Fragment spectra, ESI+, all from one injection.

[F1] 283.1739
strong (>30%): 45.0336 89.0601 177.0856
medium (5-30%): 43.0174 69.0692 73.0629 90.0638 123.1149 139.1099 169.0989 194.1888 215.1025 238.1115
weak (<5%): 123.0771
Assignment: Ion formula probably C12H27O7+. The call may need more than this one scan. Confidence 0.56. Eluted at 13.8 min.
Chance of each structure for C12H26O7 [M+H]+: Hexaethylene glycol, OCCOCCOCCOCCOCCOCCO: 47% | other: 53%
Peaks: m/z 43.0174 C2H3O+ | m/z 45.0336 C2H5O+ | m/z 69.0692 C5H9+ | m/z 89.0601 C4H9O2+ (loss of C8H18O5)

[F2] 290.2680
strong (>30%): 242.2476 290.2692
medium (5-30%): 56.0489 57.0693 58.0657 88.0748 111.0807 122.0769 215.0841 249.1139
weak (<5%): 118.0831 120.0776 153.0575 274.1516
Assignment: [M+H]+ of C16H35NO3; a weak lead is N,N-bis(2-hydroxyethyl)dodecan-1-amine oxide, CCCCCCCCCCCC[N+]([O-])(CCO)CCO or something close to it. Confidence 0.51. Eluted at 13.9 min.
Chance of each structure for C16H35NO3 [M+H]+: N,N-bis(2-hydroxyethyl)dodecan-1-amine oxide, CCCCCCCCCCCC[N+]([O-])(CCO)CCO: 38% | other: 62%
Peaks: m/z 56.0489 C3H6N+ | m/z 57.0693 C4H9+ | m/z 58.0657 C3H8N+ | m/z 88.0748 C4H10NO+ | m/z 111.0807 C7H11O+ (loss of C9H25NO2) | m/z 242.2476 C15H32NO+ (loss of CH4O2) | m/z 290.2692 C16H36NO3+ (precursor)

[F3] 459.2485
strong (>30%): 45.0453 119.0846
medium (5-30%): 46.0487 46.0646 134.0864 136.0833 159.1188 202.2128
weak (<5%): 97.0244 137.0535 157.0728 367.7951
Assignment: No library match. No confident formula. Fragments with one fitting formula: 119.0846 C9H11+, 46.0646 C2H8N+. Eluted at 14.3 min.

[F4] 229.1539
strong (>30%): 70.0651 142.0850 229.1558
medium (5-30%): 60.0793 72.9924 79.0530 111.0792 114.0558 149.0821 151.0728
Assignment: [M]+ of C11H21N2O3; a weak lead is Tmap, CC(C(=O)N1CCCC1C(=O)[O-])[N+](C)(C)C or something close to it. Class: Carboxylic acids and derivatives. Confidence 0.51. Eluted at 14.4 min.
Chance of each structure for C11H20N2O3 [M]+: Tmap, CC(C(=O)N1CCCC1C(=O)[O-])[N+](C)(C)C: 39% | other: 61%
Peaks: m/z 70.0651 C4H8N+ (loss of C7H13NO3) | m/z 72.9924 C2HO3+ (loss of C9H20N2) | m/z 111.0792 C7H11O+ (loss of C4H10N2O2) | m/z 114.0558 C5H8NO2+ (loss of C6H13NO) | m/z 142.0850 C7H12NO2+ (loss of C4H9NO) | m/z 229.1558 C11H21N2O3+ (precursor)

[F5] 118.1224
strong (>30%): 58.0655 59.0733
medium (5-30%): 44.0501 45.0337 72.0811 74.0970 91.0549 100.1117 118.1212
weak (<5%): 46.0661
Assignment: Likely N,N-Diethylethanolamine, CCN(CC)CCO (C6H15NO, [M+H]+). Class: Organonitrogen compounds. Confidence 0.80. Eluted at 14.4 min.
Chance of each structure for C6H15NO [M+H]+: N,N-Diethylethanolamine, CCN(CC)CCO: 80% | other: 20%
Peaks: m/z 44.0501 C2H6N+ (loss of C4H10O) | m/z 45.0337 C2H5O+ (loss of C4H11N) | m/z 58.0655 C3H8N+ (loss of C3H8O) | m/z 72.0811 C4H10N+ (loss of C2H6O) | m/z 74.0970 C4H12N+ (loss of C2H4O) | m/z 100.1117 C6H14N+ (loss of H2O) | m/z 118.1212 C6H16NO+ (precursor)

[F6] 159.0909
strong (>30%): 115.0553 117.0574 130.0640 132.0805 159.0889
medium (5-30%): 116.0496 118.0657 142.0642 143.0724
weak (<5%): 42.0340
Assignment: C10H11N2+; most likely C10H10N2 as [M+H]+. No structure assigned. Confidence 0.79. Eluted at 14.6 min.
Peaks: m/z 116.0496 C8H6N+ (loss of C2H5N) | m/z 117.0574 C8H7N+• | m/z 118.0657 C8H8N+ (loss of C2H3N) | m/z 130.0640 C9H8N+ (loss of CH3N) | m/z 132.0805 C9H10N+ (loss of HCN) | m/z 142.0642 C10H8N+ (loss of NH3) | m/z 143.0724 C10H9N+•

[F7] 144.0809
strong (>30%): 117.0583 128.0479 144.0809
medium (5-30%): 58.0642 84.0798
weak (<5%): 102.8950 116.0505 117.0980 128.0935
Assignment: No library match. No confident formula. Eluted at 14.6 min.

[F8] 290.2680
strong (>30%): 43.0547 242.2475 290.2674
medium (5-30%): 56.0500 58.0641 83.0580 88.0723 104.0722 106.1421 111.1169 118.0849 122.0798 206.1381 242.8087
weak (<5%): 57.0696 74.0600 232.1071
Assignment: Ion formula probably C16H36NO3+. Confidence 0.58. Eluted at 14.6 min.
Chance of each structure: N,N-bis(2-hydroxyethyl)dodecan-1-amine oxide, CCCCCCCCCCCC[N+]([O-])(CCO)CCO as [M+H]+: 7% | 16-hydroxypalmitic acid, O=C(O)CCCCCCCCCCCCCCCO as [M+NH4]+: 5% | other: 88%
Peaks: m/z 43.0547 C3H7+ | m/z 56.0500 C3H6N+ | m/z 57.0696 C4H9+ | m/z 58.0641 C3H8N+ | m/z 74.0600 C3H8NO+ | m/z 111.1169 C8H15+ (loss of C8H21NO3) | m/z 118.0849 C5H12NO2+ (loss of C11H24O) | m/z 242.2475 C15H32NO+ (loss of CH4O2) | m/z 290.2674 C16H36NO3+ (precursor)

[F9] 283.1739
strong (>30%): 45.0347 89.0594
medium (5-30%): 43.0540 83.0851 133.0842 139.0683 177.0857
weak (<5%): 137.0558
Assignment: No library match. No confident formula. Fragments with one fitting formula: 89.0594 C4H9O2+, 83.0851 C6H11+, 43.0540 C3H7+. Possible markers: 89.0594 (polyethylene glycol unit). Eluted at 14.6 min.

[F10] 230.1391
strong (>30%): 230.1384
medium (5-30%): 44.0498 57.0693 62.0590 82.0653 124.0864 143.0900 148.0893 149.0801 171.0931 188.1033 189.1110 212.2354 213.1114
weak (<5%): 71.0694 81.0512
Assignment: Ion formula probably C12H16N5+. The call may need more than this one scan. Eluted at 14.8 min.

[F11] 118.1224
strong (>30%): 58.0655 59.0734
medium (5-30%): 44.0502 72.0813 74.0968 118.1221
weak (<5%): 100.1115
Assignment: Likely N,N-Diethylethanolamine, CCN(CC)CCO (C6H15NO, [M+H]+). Class: Organonitrogen compounds. Confidence 0.80. Eluted at 15.0 min.
Chance of each structure for C6H15NO [M+H]+: N,N-Diethylethanolamine, CCN(CC)CCO: 80% | other: 20%
Peaks: m/z 44.0502 C2H6N+ (loss of C4H10O) | m/z 58.0655 C3H8N+ (loss of C3H8O) | m/z 72.0813 C4H10N+ (loss of C2H6O) | m/z 74.0968 C4H12N+ (loss of C2H4O) | m/z 100.1115 C6H14N+ (loss of H2O) | m/z 118.1221 C6H16NO+ (precursor)

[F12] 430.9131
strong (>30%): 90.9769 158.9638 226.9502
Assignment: Reads as salt cluster ion (C6H6O12Na7+). Confidence 0.84. Eluted at 15.3 min.

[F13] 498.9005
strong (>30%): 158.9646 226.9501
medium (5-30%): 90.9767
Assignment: Reads as salt cluster ion (C7H3O10F6Na6+). Confidence 0.96. Eluted at 15.3 min.

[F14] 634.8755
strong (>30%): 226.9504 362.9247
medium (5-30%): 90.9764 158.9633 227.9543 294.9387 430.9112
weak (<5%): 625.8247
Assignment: Likely inorganic or metal-containing ion. Confidence 0.80. Eluted at 15.4 min.

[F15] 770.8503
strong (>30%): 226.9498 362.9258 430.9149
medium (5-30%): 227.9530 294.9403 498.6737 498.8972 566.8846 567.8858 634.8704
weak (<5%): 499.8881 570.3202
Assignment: Reads as salt cluster ion (C11H7O18F6Na10+). Confidence 0.90. Eluted at 15.4 min.

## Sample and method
Organism or sample type: Homo sapiens
Acquired on: 6545 Q-TOF LC/MS
Dataset: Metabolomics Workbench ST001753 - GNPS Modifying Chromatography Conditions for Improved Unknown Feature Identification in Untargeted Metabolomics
